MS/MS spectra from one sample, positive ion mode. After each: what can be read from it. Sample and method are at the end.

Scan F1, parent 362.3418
strong (>30%): 57.070 [C4H9+] 69.070 [C5H9+] 81.070 [C6H9+] 83.086 [C6H11+] 95.086 [C7H11+] 109.101 [C8H13+] 362.342 [C24H44NO+ precursor]
medium (5-30%): 55.055 [C4H7+] 67.055 [C5H7+] 74.097 [C4H12N+] 79.054 [C6H7+] 86.097 [C5H12N+] 93.070 [C7H9+] 97.101 [C7H13+] 107.085 [C8H11+] 111.117 [C8H15+] 119.085 [C9H11+] 121.101 [C9H13+] 123.117 [C9H15+] 133.101 [C10H13+] 135.117 [C10H15+] 137.133 [C10H17+] 149.132 [C11H17+] 289.253 [C20H33O+ (C4H11N lost)]
weak (<5%): 90.977 105.070 [C8H9+] 131.086 [C10H11+] 145.101 [C11H13+] 147.117 [C11H15+] 151.148 [C11H19+] 161.132 [C12H17+] 163.149 [C12H19+ (C12H25NO lost)] 182.154 [C11H20NO+ (C13H24 lost)] 224.200 [C14H26NO+ (C10H18 lost)] 271.242 280.265
Identity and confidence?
C24H44NO+; most likely C24H43NO as [M+H]+. No structure assigned. Retention 949 s.

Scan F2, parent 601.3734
strong (>30%): 69.034 [C4H5O+] 97.065 [C6H9O+] 113.060 [C6H9O2+]
medium (5-30%): 67.055 [C5H7+] 79.054 [C6H7+] 95.049 [C6H7O+] 145.086 [C7H13O3+] 295.205 [C21H27O+]
weak (<5%): 59.050 63.889 97.868 104.992 105.145 107.086 119.076 157.101 [C12H13+] 193.213 226.837 401.982 475.043
What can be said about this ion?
Best ion formula, uncertain: C35H53O8+. Class: Steroids and steroid derivatives. Retention 951 s.

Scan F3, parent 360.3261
strong (>30%): 81.070 [C6H9+] 360.326 [C24H42NO+ precursor]
medium (5-30%): 55.055 [C4H7+] 57.070 [C4H9+] 67.055 [C5H7+] 69.070 [C5H9+] 74.097 [C4H12N+] 79.054 [C6H7+] 83.086 [C6H11+] 91.054 [C7H7+] 93.070 [C7H9+] 95.085 [C7H11+] 105.070 [C8H9+] 107.049 [C7H7O+] 107.086 [C8H11+] 109.101 [C8H13+] 119.085 [C9H11+] 121.101 [C9H13+] 123.117 [C9H15+] 128.107 [C7H14NO+] 133.065 [C9H9O+] 133.101 [C10H13+] 135.117 [C10H15+] 147.080 [C10H11O+] 147.117 [C11H15+] 149.132 [C11H17+] 161.133 [C12H17+ (C12H25NO lost)] 219.211 [C16H27+ (C8H15NO lost)] 245.225 287.238 [C20H31O+ (C4H11N lost)]
weak (<5%): 91.871 97.102 [C7H13+] 131.085 [C10H11+] 166.124 211.080 261.257 [C19H33+ (C5H9NO lost)]
Identity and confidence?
C24H42NO+; most likely C24H41NO as [M+H]+. No structure assigned. Retention 952 s.

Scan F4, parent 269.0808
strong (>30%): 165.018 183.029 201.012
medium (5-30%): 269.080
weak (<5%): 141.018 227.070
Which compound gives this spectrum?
Best ion formula, uncertain: C16H13O4+. Much of the strong signal is not assigned to this ion. Retention 957 s.

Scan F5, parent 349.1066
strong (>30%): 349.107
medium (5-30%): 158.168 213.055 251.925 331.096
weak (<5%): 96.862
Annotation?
Precursor loses H2O to 331.096. Tentative formulas, best first: C21H17O5+ (score 0.73, explains 56%). Assuming C21H17O5+: main product ions: 331.096 C21H15O4+, 213.055 C13H9O3+. Retention 960 s.

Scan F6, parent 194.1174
strong (>30%): 135.044 [C8H7O2+ (C3H9N lost)] 194.118 [C11H16NO2+ precursor]
medium (5-30%): 58.066 [C3H8N+ (C8H8O2 lost)]
weak (<5%): 107.049 [C7H7O+ (C4H9NO lost)]
Best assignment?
[M]+ of C11H16NO2; best candidate, uncertain: (4-carboxyphenyl)methyl-trimethylazanium, C[N+](C)(C)Cc1ccc(C(=O)O)cc1. Retention 964 s.
Possible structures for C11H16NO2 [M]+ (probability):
- (4-carboxyphenyl)methyl-trimethylazanium, C[N+](C)(C)Cc1ccc(C(=O)O)cc1 0.58
- (3-carboxyphenyl)methyl-trimethylazanium, C[N+](C)(C)Cc1cccc(C(=O)O)c1 0.06
- not listed 0.36

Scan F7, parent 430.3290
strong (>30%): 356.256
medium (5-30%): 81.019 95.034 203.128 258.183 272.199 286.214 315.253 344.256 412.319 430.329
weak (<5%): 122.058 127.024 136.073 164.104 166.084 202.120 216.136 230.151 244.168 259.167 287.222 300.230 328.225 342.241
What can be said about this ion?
Precursor loses H2O to 412.319. Tentative formulas, best first: C25H45NNaO3+ (score 0.15, explains 100%). Retention 974 s.

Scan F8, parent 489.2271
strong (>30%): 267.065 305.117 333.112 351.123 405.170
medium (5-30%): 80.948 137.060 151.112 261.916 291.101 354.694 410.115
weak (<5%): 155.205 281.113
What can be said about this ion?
Tentative formulas, best first: C30H33O6+ (score 0.79, explains 71%). Assuming C30H33O6+: fragments: 405.170 C25H25O5+, 351.123 C21H19O5+, 333.112 C21H17O4+, 305.117 C20H17O3+, 291.101 C19H15O3+, 267.065 C16H11O4+, 151.112 C10H15O+, 137.060 C8H9O2+. Retention 980 s.

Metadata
Mass spectrometer: Q Exactive
Preparation in this study: Natural product library plates analysed by LC-MS/MS, Q Exactive, positive ionisation mode.
Method: Q Exactive, positive mode
Material: natural product library plate
Title: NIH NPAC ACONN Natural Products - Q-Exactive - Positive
